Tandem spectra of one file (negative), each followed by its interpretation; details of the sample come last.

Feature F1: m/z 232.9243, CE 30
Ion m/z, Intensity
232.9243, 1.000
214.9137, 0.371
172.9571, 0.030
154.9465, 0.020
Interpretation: Reads as inorganic or metal-containing ion. Confidence 0.80. Retention 0.7 min.

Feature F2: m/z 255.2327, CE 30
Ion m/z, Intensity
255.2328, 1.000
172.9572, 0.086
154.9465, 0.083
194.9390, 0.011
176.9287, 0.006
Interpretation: Likely formula C16H32O2 ([M-H]-, ion C16H31O2-). Retention 0.7 min.

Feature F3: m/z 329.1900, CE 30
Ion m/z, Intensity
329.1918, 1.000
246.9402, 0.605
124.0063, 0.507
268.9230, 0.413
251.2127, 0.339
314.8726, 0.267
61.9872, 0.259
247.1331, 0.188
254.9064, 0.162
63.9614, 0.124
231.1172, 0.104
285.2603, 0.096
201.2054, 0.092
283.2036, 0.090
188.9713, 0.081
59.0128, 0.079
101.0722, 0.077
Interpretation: No confident match or formula. Retention 0.7 min.

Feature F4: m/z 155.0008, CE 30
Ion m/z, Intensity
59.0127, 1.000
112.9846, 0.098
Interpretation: Formula candidates: C3H7O5S- (score 0.60, explains 53%). If right, neutral C3H8O5S, [M-H]-. Retention 0.7 min.

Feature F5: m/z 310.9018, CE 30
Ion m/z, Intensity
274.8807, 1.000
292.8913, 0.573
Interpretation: Reads as inorganic or metal-containing ion. Confidence 0.80. Retention 0.7 min.

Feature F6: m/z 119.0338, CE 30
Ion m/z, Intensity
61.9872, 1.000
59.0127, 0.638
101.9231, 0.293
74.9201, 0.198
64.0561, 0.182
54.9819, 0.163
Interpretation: The ion at 59.0127 would be the monomer if this is a proton-bound dimer. Precursor loses C2H4O2 to 59.0127. Retention 0.7 min.

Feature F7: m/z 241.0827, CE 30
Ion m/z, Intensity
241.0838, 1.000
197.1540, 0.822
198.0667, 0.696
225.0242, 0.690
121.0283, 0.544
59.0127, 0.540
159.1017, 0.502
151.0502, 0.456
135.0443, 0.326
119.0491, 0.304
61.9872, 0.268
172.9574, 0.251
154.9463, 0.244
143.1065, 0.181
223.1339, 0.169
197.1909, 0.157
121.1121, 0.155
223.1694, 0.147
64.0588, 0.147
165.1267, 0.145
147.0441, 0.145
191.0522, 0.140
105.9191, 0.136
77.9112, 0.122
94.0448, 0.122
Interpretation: Unknown. Retention 0.7 min.

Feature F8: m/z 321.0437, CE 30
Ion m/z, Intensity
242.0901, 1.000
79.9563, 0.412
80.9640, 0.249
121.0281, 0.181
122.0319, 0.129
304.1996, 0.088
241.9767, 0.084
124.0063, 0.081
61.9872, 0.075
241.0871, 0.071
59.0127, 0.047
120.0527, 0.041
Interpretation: Likely formula C15H14O6S ([M-H]-, ion C15H13O6S-). Some main peaks are unassigned, so the spectrum may be mixed. Retention 0.7 min.

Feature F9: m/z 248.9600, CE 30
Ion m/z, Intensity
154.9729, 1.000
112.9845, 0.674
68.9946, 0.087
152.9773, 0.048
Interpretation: Reads as inorganic or metal-containing ion. Confidence 0.80. Retention 0.7 min.

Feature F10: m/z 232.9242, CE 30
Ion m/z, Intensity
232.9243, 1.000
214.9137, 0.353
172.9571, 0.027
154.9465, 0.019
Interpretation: Reads as inorganic or metal-containing ion. Confidence 0.80. Retention 0.8 min.

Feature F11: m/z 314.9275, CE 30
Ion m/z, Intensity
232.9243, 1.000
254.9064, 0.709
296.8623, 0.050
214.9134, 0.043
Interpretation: Reads as inorganic or metal-containing ion. Confidence 0.80. Retention 0.8 min.

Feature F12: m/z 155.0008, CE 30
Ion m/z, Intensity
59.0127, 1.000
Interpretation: Formula candidates: C3H7O5S- (score 0.58, explains 65%). If right, neutral C3H8O5S, [M-H]-. Retention 0.8 min.

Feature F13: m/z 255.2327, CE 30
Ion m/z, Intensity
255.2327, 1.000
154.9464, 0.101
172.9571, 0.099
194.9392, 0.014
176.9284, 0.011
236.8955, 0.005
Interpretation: Likely formula C16H32O2 ([M-H]-, ion C16H31O2-). Retention 0.8 min.

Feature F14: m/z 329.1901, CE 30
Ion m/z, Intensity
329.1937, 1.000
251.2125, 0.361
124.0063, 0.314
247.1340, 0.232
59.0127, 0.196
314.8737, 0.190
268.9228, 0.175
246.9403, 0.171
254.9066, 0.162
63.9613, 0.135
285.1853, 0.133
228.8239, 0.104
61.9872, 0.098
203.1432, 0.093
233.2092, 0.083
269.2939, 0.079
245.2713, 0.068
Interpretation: Formula candidates: C16H29N2O3S- (score 0.57, explains 59%). Under C16H29N2O3S-: assigned ions: 251.2125 C15H27N2O-, 247.1340 C12H23O3S-, 203.1432 C14H19O-, 124.0063 C2H6NO3S-, 59.0127 C2H3O2-. Retention 0.8 min.

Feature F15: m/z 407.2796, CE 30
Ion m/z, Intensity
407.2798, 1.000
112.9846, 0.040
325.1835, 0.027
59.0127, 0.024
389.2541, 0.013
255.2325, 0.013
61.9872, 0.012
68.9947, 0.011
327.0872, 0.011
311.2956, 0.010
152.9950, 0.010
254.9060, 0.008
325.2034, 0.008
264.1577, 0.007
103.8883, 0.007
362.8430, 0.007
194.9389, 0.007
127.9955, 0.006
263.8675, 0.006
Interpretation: Ion formula C24H39O5-; adduct and structure open. This scan alone may not settle the call. Retention 0.8 min.

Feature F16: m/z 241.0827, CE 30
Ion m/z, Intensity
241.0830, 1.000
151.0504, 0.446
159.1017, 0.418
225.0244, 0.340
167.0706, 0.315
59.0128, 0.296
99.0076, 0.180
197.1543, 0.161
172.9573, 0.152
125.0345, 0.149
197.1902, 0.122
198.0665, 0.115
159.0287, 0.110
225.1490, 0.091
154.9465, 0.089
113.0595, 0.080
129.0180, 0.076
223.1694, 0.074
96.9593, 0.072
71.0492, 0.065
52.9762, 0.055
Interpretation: Tentatively Thymidine, Cc1cn(C2CC(O)C(CO)O2)c(=O)[nH]c1=O (C10H14N2O5, [M-H]-). Confidence 0.60. Retention 0.8 min.
Peak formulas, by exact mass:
59.0128: C2H3O2-
71.0492: C4H7O-
99.0076: C4H3O3-
113.0595: C6H9O2-
125.0345: C5H5N2O2-
129.0180: C5H5O4-
151.0504: C7H7N2O2- (C3H6O3 lost)
159.0287: C6H7O5- (C4H6N2 lost)
167.0706: C9H11O3- (CH2N2O2 lost)
241.0830: C10H13N2O5- (precursor)
Chance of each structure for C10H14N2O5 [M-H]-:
Thymidine, Cc1cn(C2CC(O)C(CO)O2)c(=O)[nH]c1=O 60%
COc1ccn(C2CC(O)C(CO)O2)c(=O)n1 3%
other 37%

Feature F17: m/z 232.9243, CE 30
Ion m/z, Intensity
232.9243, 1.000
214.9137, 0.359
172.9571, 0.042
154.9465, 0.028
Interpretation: Reads as inorganic or metal-containing ion. Confidence 0.80. Retention 0.8 min.

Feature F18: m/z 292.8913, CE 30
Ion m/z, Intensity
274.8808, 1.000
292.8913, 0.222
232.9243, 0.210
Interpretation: Reads as inorganic or metal-containing ion. Confidence 0.80. Retention 0.8 min.

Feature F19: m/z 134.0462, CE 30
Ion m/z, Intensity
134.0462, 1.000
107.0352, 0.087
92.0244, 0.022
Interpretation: Tentative composition C5H4N5-. This scan alone may not settle the call. Confidence 0.90. Retention 0.8 min.
Peak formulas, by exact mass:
92.0244: C4H2N3- (CH2N2 lost)
107.0352: C4H3N4- (HCN lost)
134.0462: C5H4N5- (precursor)

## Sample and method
Species: Mus musculus
Mass spectrometer: Thermo Q Exactive HF-X Orbitrap
Method: HILIC negative mode
Genotype: wild type
Treatment: fed (control)
Extract: acetonitrile/methanol/water 4/4/2
Material: Liver
Sample: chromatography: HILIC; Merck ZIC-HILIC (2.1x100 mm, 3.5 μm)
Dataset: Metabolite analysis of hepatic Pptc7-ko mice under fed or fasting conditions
